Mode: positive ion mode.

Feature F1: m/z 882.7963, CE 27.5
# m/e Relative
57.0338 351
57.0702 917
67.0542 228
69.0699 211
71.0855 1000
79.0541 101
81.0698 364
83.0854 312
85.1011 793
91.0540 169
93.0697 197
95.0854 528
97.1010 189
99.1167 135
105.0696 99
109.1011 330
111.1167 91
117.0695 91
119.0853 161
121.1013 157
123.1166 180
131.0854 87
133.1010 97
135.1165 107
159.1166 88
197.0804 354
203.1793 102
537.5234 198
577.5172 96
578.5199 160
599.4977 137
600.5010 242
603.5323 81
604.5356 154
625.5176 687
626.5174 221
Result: Fragments with one fitting formula: 159.1166 C12H15+, 135.1165 C10H15+, 133.1010 C10H13+, 131.0854 C10H11+, 123.1166 C9H15+, 121.1013 C9H13+, 119.0853 C9H11+, 117.0695 C9H9+, 111.1167 C8H15+, 109.1011 C8H13+, 105.0696 C8H9+, 99.1167 C7H15+, 97.1010 C7H13+, 95.0854 C7H11+, 93.0697 C7H9+, 91.0540 C7H7+, 85.1011 C6H13+, 83.0854 C6H11+, 81.0698 C6H9+, 79.0541 C6H7+, 71.0855 C5H11+, 69.0699 C5H9+, 67.0542 C5H7+, 57.0702 C4H9+, 57.0338 C3H5O+. Possible markers: 91.0540 (benzyl or tropylium). The spectrum may be mixed. Eluted at 24.8 min.

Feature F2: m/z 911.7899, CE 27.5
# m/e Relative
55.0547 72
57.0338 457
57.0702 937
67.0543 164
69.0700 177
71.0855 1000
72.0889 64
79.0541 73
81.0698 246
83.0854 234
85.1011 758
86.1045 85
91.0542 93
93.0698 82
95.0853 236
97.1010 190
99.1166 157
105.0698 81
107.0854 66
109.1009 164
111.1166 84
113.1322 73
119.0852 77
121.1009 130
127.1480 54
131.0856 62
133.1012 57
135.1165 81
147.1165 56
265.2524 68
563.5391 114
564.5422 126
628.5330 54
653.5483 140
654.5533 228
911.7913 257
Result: Tentative composition C57H106NaO6+. The spectrum may be mixed. Eluted at 24.9 min.

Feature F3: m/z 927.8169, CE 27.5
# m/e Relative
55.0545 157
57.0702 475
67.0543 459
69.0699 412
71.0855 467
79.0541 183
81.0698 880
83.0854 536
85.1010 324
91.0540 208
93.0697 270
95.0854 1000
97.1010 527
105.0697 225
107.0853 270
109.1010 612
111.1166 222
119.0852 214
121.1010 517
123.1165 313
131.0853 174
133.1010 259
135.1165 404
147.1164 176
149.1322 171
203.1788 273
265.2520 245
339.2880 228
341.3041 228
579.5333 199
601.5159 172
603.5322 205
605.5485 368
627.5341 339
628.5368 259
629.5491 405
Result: Tentative composition C59H108NO6+. Eluted at 24.8 min.

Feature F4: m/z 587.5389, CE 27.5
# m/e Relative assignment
55.0546 326 C4H7+
57.0337 199 C3H5O+
57.0702 531 C4H9+
67.0544 239 C5H7+
69.0699 1000 C5H9+
71.0493 19
71.0855 411 C5H11+
79.0264 16
81.0697 315 C6H9+
83.0854 988 C6H11+
85.1010 205 C6H13+
88.1118 23
93.0698 35
95.0854 411 C7H11+
97.1011 935 C7H13+
102.1274 74
107.0851 31
109.1010 236 C8H13+
111.1166 507 C8H15+
121.1012 102 C9H13+
123.1166 141 C9H15+
125.1323 109 C9H17+
128.1517 18
135.1167 77 C10H15+
137.1326 40
147.1169 19
149.1318 28
163.1472 42 C12H19+
165.1643 26
184.0132 17
197.0768 17
281.7234 18
302.3010 19
321.2786 39
444.7782 20
587.5393 108 C39H71O3+ precursor
Result: Tentative composition C39H71O3+. Another ion of the same compound would help confirm this. (p = 0.89). Eluted at 24.9 min.

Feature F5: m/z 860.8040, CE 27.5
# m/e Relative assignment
55.0546 274 C4H7+
57.0338 315 C3H5O+
57.0702 759 C4H9+
67.0543 224 C5H7+
69.0699 780 C5H9+
71.0855 730 C5H11+
81.0698 452 C6H9+
83.0854 1000 C6H11+
85.1010 527 C6H13+
93.0698 69 C7H9+
95.0853 435 C7H11+
97.1010 946 C7H13+
99.1165 97 C7H15+
107.0854 81 C8H11+
109.1010 327 C8H13+
111.1166 512 C8H15+
113.1324 47 C8H17+
121.1008 118 C9H13+
123.1166 192 C9H15+
125.1321 159 C9H17+
135.1165 152 C10H15+
137.1319 90 C10H17+
149.1323 81 C11H17+
151.1482 52 C11H19+
163.1478 45 C12H19+
265.2511 58
307.2987 65 C21H39O+
561.5236 221 C37H69O3+
563.5396 307 C37H71O3+
575.5021 239 C37H67O4+
577.5161 57 C37H69O4+
587.5386 232 C39H71O3+
589.5549 123 C39H73O3+
601.5159 93
602.5204 114
603.5230 105 C38H69NO4+•
Result: Ion C55H106NO5+, likely [M+NH4]+ of C55H102O5; structure open. (p = 0.79). Eluted at 24.8 min.

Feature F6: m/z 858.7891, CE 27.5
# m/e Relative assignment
55.0546 55 C4H7+
57.0338 91 C3H5O+
57.0702 233 C4H9+
67.0543 198 C5H7+
69.0699 151 C5H9+
71.0855 270 C5H11+
79.0543 38
81.0698 337 C6H9+
83.0854 185 C6H11+
85.1010 183 C6H13+
93.0698 94 C7H9+
95.0853 384 C7H11+
97.1010 170 C7H13+
99.1166 47 C7H15+
107.0853 69 C8H11+
109.1010 219 C8H13+
111.1165 92 C8H15+
119.0854 37
121.1009 156 C9H13+
123.1164 154 C9H15+
133.1005 50 C10H13+
135.1166 138 C10H15+
137.1321 71 C10H17+
149.1320 67 C11H17+
161.1322 42 C12H17+
163.1474 49 C12H19+
175.1473 38
203.1789 40 C15H23+
240.2677 118 C16H34N+
247.2414 52 C18H31+
263.2365 114 C18H31O+
265.2519 110 C18H33O+
537.5250 45 C35H69O3+
575.5016 223 C37H67O4+
601.5173 1000 C39H69O4+
602.5202 46
Result: Ion C55H104NO5+, likely [M+NH4]+ of C55H100O5; structure open. (p = 0.78). Eluted at 24.9 min.

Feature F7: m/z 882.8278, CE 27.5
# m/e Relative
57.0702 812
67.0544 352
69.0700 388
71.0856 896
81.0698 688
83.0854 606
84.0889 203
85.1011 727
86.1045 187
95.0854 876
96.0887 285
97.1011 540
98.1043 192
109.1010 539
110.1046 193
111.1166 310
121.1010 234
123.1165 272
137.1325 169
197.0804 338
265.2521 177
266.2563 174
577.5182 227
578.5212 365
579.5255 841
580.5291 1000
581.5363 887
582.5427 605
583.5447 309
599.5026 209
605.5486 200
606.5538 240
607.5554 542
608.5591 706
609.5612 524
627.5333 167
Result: Fragments with one fitting formula: 137.1325 C10H17+, 123.1165 C9H15+, 121.1010 C9H13+, 111.1166 C8H15+, 109.1010 C8H13+, 97.1011 C7H13+, 95.0854 C7H11+, 85.1011 C6H13+, 83.0854 C6H11+, 81.0698 C6H9+, 71.0856 C5H11+, 69.0700 C5H9+, 67.0544 C5H7+, 57.0702 C4H9+. Eluted at 25.1 min.

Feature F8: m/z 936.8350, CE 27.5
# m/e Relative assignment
55.0546 51 C4H7+
57.0338 273 C3H5O+
57.0702 562 C4H9+
60.0810 36
67.0543 56 C5H7+
69.0700 109 C5H9+
71.0855 656 C5H11+
74.0963 232
79.0542 25
81.0698 96 C6H9+
83.0854 132 C6H11+
85.1011 477 C6H13+
91.0541 37
93.0697 48 C7H9+
95.0854 104 C7H11+
97.1009 127 C7H13+
99.1168 108 C7H15+
102.1275 1000
107.0853 38
109.1012 73 C8H13+
111.1168 65 C8H15+
113.1324 52 C8H17+
119.0853 38
121.1008 53 C9H13+
123.1165 32
127.1478 37
131.0852 39
133.1008 34
135.1166 37
145.1010 31
227.1793 33
293.2248 49
311.2347 46
591.5707 139 C39H75O3+
649.5137 38
651.5330 44 C43H71O4+
Result: Tentative composition C61H110NO5+. (p = 0.74). Eluted at 25.0 min.

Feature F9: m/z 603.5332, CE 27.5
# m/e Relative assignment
55.0546 223 C4H7+
57.0702 332 C4H9+
67.0544 427 C5H7+
69.0699 593 C5H9+
71.0490 48 C4H7O+
71.0855 196 C5H11+
79.0542 106 C6H7+
81.0698 785 C6H9+
83.0854 725 C6H11+
85.0646 31
85.1011 126 C6H13+
88.1119 29
93.0698 179 C7H9+
95.0854 1000 C7H11+
97.0643 25
97.1011 545 C7H13+
99.0802 67 C6H11O+
107.0854 192 C8H11+
109.1010 604 C8H13+
111.0801 50 C7H11O+
111.1166 222 C8H15+
121.1010 520 C9H13+
123.1165 226 C9H15+
125.1323 56 C9H17+
135.1165 486 C10H15+
137.1320 130 C10H17+
139.1113 52 C9H15O+
149.1322 234 C11H17+
151.1477 103 C11H19+
153.1271 48 C10H17O+
163.1471 98 C12H19+
165.1634 68 C12H21+
177.1630 26
247.2411 190 C18H31+
265.2521 357 C18H33O+
603.5328 909 C39H71O4+ precursor
Result: Tentative composition C39H71O4+. (p = 0.81). Eluted at 25.0 min.

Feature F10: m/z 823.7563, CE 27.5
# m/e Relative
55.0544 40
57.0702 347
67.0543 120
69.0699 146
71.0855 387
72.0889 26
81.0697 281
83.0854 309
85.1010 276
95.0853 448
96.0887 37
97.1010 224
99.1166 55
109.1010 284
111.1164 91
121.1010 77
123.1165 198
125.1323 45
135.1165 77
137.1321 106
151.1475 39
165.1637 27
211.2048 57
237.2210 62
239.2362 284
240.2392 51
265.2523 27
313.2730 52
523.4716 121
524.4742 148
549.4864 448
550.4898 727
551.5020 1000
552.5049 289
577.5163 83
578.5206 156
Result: Tentative composition C51H100NO6+. Eluted at 24.8 min.

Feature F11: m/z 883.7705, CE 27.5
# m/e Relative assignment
57.0339 89 C3H5O+
57.0702 275 C4H9+
67.0543 90 C5H7+
69.0700 102 C5H9+
71.0856 361 C5H11+
81.0699 176 C6H9+
83.0854 165 C6H11+
85.1011 241 C6H13+
93.0698 25 C7H9+
95.0855 223 C7H11+
97.1012 120 C7H13+
99.1168 48 C7H15+
107.0853 19 C8H11+
109.1011 147 C8H13+
111.1165 45 C8H15+
121.1011 45 C9H13+
123.1168 92 C9H15+
133.1007 19 C10H13+
135.1166 46 C10H15+
137.1325 54 C10H17+
197.0807 104 C10H13O4+
239.2361 71 C16H31O+
265.2514 23 C18H33O+
537.5185 27
577.5187 235 C37H69O4+
579.5317 187
580.5300 46
581.5354 62
599.4998 264 C37H68NaO4+
601.5138 177 C37H70NaO4+
605.5511 185 C39H73O4+
607.5536 25
609.5597 20
626.5186 23
627.5299 326 C39H72NaO4+
883.7693 1000 C55H104NaO6+ precursor
Result: Ion C55H104NaO6+, likely [M+Na]+ of C55H104O6; structure open. (p = 0.85). Eluted at 24.9 min.

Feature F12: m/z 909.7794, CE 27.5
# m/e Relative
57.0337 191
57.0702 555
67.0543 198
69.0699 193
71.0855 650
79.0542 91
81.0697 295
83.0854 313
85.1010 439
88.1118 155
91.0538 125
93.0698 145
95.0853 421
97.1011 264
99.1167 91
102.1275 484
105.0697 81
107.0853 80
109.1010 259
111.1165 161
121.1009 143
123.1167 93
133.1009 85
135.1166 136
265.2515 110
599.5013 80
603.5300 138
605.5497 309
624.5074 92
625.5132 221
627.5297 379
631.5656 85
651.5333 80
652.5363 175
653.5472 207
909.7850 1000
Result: Fragments with one fitting formula: 135.1166 C10H15+, 133.1009 C10H13+, 123.1167 C9H15+, 121.1009 C9H13+, 111.1165 C8H15+, 109.1010 C8H13+, 107.0853 C8H11+, 105.0697 C8H9+, 102.1275 C6H16N+, 99.1167 C7H15+, 97.1011 C7H13+, 95.0853 C7H11+, 93.0698 C7H9+, 91.0538 C7H7+, 88.1118 C5H14N+, 85.1010 C6H13+, 83.0854 C6H11+, 81.0697 C6H9+, 79.0542 C6H7+, 71.0855 C5H11+, 69.0699 C5H9+, 67.0543 C5H7+, 57.0702 C4H9+, 57.0337 C3H5O+. Possible markers: 91.0538 (benzyl or tropylium). Eluted at 24.9 min.

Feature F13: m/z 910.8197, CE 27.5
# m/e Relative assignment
55.0546 50 C4H7+
57.0338 451 C3H5O+
57.0702 890 C4H9+
67.0542 115 C5H7+
69.0699 159 C5H9+
71.0855 1000 C5H11+
79.0543 44 C6H7+
81.0698 134 C6H9+
83.0854 153 C6H11+
85.1011 843 C6H13+
91.0542 57 C7H7+
93.0699 85 C7H9+
95.0853 165 C7H11+
97.1010 170 C7H13+
99.1166 145 C7H15+
102.1278 57
107.0854 54 C8H11+
109.1010 89 C8H13+
111.1168 64 C8H15+
113.1323 65 C8H17+
117.0696 44 C9H9+
119.0854 60 C9H11+
121.1007 104 C9H13+
123.1164 48 C9H15+
127.1481 54 C9H19+
131.0853 72 C10H11+
133.1009 70 C10H13+
135.1164 76 C10H15+
159.1167 44 C12H15+
201.1630 44 C15H21+
265.2514 42 C18H33O+
313.2484 69
563.5391 217 C37H71O3+
611.5380 68 C41H71O3+
651.5323 89
653.5483 122 C43H73O4+
Result: Tentative composition C59H108NO5+. (p = 0.57). Eluted at 24.9 min.

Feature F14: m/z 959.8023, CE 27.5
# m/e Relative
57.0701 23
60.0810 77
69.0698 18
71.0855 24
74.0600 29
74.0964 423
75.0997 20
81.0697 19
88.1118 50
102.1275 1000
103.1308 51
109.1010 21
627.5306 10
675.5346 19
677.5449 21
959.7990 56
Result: Tentative composition C63H107O6+. Another ion of the same compound would help confirm this. Much of the strong signal is not assigned to this ion. The spectrum may be mixed. Eluted at 24.8 min.

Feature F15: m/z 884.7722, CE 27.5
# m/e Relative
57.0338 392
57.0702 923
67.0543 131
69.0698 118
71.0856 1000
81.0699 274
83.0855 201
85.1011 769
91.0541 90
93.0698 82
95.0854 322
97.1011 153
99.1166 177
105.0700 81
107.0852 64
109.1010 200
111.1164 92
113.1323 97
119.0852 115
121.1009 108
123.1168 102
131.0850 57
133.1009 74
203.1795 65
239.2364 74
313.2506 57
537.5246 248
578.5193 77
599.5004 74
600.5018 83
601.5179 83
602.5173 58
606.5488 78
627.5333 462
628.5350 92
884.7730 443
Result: Tentative composition C55H104NaO6+. The spectrum may be mixed. Eluted at 24.9 min.

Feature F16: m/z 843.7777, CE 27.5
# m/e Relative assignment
55.0545 171 C4H7+
57.0338 348 C3H5O+
57.0702 960 C4H9+
67.0543 221 C5H7+
69.0698 498 C5H9+
71.0855 1000 C5H11+
81.0698 359 C6H9+
83.0854 566 C6H11+
85.1011 785 C6H13+
95.0854 471 C7H11+
97.1011 729 C7H13+
99.1166 127 C7H15+
105.0695 47 C8H9+
107.0854 41 C8H11+
109.1009 327 C8H13+
111.1167 293 C8H15+
121.1010 69 C9H13+
123.1167 191 C9H15+
125.0963 37
133.1009 35
135.1163 66 C10H15+
137.1323 70 C10H17+
149.1323 53 C11H17+
151.1483 54 C11H19+
163.1473 53 C12H19+
184.0728 154
219.2108 34
263.2730 33
305.2809 40
313.2736 40 C19H37O3+
387.2239 34
527.4802 33
563.5365 56
575.4936 34
587.5413 206
601.5191 116 C39H69O4+
Result: Tentative composition C55H103O5+. Eluted at 24.9 min.

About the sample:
Instrument: Thermo Q Exactive Orbitrap
Sample: run type: pooled QC; method: positive mode; genotype: CHCHD10 S55L Het; material: Heart; sample source: Heart; chromatography: Reversed phase; Imtakt Cadenza CD-C18 (150 x 2.1mm, 3um)
Title: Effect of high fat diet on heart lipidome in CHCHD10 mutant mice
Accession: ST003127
